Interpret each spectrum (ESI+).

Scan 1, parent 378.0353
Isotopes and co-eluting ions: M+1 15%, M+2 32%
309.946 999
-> Likely inorganic or metal-containing ion. A better scan would help confirm this. (p = 0.78). RT 9.8 min. CE 35.

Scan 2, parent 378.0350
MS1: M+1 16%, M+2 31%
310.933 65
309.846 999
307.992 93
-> Likely inorganic or metal-containing ion. A better scan would help confirm this. (p = 0.78). RT 8.4 min. CE 35.

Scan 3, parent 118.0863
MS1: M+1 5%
72.082 999 C4H10N+ (loss of CH2O2)
-> Best ion formula, uncertain: C5H12NO2+. (p = 0.89). RT 7.9 min. CE 35.

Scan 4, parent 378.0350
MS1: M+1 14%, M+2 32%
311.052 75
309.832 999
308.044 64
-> Likely inorganic or metal-containing ion. A better scan would help confirm this. (p = 0.78). RT 9.4 min. CE 35.

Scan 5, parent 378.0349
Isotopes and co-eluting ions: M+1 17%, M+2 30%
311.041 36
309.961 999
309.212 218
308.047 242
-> Likely inorganic or metal-containing ion. A better scan would help confirm this. (p = 0.78). RT 8.5 min. CE 35.

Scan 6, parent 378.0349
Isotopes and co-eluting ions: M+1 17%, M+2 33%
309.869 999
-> Likely inorganic or metal-containing ion. A better scan would help confirm this. (p = 0.78). RT 7.8 min. CE 35.

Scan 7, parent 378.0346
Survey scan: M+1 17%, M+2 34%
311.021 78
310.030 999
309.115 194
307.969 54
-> Likely inorganic or metal-containing ion. A better scan would help confirm this. (p = 0.78). RT 9.3 min. CE 35.

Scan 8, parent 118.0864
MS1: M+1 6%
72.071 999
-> Best ion formula, uncertain: C5H12NO2+. A better scan would help confirm this. Much of the strong signal is not assigned to this ion. RT 7.7 min. CE 35.

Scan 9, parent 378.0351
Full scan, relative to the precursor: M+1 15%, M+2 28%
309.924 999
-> Likely inorganic or metal-containing ion. A better scan would help confirm this. (p = 0.78). RT 9.5 min. CE 35.

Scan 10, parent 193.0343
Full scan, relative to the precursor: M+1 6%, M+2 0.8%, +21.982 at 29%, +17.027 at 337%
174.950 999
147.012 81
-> Likely inorganic or metal-containing ion. A better scan would help confirm this. (p = 0.78). RT 9.5 min. CE 35.

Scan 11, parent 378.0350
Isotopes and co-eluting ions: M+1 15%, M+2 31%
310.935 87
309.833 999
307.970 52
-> Likely inorganic or metal-containing ion. (p = 0.80). RT 8.0 min. CE 35.

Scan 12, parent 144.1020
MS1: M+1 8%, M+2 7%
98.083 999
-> Best ion formula, uncertain: C7H14NO2+. Much of the strong signal is not assigned to this ion. RT 7.5 min. CE 35.

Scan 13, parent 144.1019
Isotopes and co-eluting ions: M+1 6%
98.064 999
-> Best ion formula, uncertain: C7H14NO2+. A better scan would help confirm this. Much of the strong signal is not assigned to this ion. RT 7.9 min. CE 35.

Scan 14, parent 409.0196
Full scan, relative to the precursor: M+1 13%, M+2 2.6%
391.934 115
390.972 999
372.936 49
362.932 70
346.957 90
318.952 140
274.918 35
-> Likely inorganic or metal-containing ion. A better scan would help confirm this. (p = 0.78). RT 9.8 min. CE 35.

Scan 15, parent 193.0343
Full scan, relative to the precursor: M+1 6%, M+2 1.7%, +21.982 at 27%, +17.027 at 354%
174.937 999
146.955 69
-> Likely inorganic or metal-containing ion. A better scan would help confirm this. (p = 0.78). RT 9.7 min. CE 35.

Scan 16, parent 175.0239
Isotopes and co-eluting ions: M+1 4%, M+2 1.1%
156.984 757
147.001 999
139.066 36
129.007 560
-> Likely inorganic or metal-containing ion. A better scan would help confirm this. (p = 0.78). RT 9.8 min. CE 35.

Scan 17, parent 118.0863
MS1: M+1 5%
72.082 999 C4H10N+ (loss of CH2O2)
-> Best ion formula, uncertain: C5H12NO2+. (p = 0.90). RT 7.9 min. CE 35.

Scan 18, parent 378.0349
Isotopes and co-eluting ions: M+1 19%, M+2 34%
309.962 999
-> Likely inorganic or metal-containing ion. A better scan would help confirm this. (p = 0.78). RT 7.8 min. CE 35.

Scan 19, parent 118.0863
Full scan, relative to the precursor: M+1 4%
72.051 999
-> Best ion formula, uncertain: C5H12NO2+. A better scan would help confirm this. Much of the strong signal is not assigned to this ion. RT 7.8 min. CE 35.

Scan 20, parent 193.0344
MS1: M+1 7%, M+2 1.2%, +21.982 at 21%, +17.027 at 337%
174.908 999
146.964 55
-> Likely inorganic or metal-containing ion. A better scan would help confirm this. (p = 0.78). RT 9.6 min. CE 35.

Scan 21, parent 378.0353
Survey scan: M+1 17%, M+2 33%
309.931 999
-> Likely inorganic or metal-containing ion. A better scan would help confirm this. (p = 0.78). RT 9.8 min. CE 35.

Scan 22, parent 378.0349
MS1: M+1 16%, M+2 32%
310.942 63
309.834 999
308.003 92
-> Likely inorganic or metal-containing ion. A better scan would help confirm this. (p = 0.78). RT 8.5 min. CE 35.

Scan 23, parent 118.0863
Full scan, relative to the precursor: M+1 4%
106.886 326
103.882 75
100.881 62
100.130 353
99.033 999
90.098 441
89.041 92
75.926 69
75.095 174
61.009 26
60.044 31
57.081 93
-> Best ion formula, uncertain: C5H12NO2+. Much of the strong signal is not assigned to this ion. RT 7.8 min. CE 35.

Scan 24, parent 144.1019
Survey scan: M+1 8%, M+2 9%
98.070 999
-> Best ion formula, uncertain: C7H14NO2+. Much of the strong signal is not assigned to this ion. RT 9.0 min. CE 35.

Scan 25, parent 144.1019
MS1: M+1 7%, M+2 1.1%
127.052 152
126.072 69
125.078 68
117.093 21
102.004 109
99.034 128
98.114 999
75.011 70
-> Best ion formula, uncertain: C7H14NO2+. Much of the strong signal is not assigned to this ion. RT 8.3 min. CE 35.

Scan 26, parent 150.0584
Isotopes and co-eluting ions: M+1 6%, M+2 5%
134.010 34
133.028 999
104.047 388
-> Best ion formula, uncertain: C5H12NO2S+. A better scan would help confirm this. RT 9.5 min. CE 35.

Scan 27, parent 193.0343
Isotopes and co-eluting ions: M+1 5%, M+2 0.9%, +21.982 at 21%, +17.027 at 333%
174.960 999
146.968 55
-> Likely inorganic or metal-containing ion. A better scan would help confirm this. (p = 0.78). RT 9.6 min. CE 35.

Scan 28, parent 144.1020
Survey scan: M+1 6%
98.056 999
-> Best ion formula, uncertain: C7H14NO2+. A better scan would help confirm this. Much of the strong signal is not assigned to this ion. RT 8.0 min. CE 35.

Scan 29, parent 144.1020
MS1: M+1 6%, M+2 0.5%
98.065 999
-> Best ion formula, uncertain: C7H14NO2+. Much of the strong signal is not assigned to this ion. RT 7.9 min. CE 35.

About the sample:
Listed for the study as a whole: Jatropha curcas, blank sample
Instrument: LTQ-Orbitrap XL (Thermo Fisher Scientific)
Sample: dev stage: stage 1 (female flower-buds); isolate: KDRI2022_SE15_JC0001; tissue: fruit; organism: Jatropha curcas
Dataset: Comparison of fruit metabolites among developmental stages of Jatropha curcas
